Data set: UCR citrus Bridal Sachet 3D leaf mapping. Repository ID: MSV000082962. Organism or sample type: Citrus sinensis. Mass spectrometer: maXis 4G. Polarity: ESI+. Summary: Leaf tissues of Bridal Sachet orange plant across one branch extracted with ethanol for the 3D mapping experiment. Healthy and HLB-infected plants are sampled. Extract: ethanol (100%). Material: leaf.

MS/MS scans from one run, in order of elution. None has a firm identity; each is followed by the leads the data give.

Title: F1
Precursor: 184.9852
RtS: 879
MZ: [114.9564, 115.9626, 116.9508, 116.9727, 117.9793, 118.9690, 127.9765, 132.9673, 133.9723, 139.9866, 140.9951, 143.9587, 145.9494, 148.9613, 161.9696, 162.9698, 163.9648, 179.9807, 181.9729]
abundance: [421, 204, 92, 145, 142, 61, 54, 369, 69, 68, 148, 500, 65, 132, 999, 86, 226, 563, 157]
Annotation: Likely inorganic or metal-containing ion. Confidence 0.80.

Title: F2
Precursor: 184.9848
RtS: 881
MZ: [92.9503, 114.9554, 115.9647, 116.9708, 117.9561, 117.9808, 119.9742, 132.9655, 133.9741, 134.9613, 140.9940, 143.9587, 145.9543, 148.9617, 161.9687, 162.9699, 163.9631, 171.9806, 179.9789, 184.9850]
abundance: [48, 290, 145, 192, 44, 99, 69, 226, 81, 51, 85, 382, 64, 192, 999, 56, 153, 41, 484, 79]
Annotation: Likely inorganic or metal-containing ion. Confidence 0.80.

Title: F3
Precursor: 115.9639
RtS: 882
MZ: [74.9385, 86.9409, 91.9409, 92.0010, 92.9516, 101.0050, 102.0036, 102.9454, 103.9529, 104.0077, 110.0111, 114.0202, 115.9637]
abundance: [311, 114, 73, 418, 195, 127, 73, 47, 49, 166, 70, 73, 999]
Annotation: Likely inorganic or metal-containing ion. A better scan would help confirm this. Confidence 0.78.
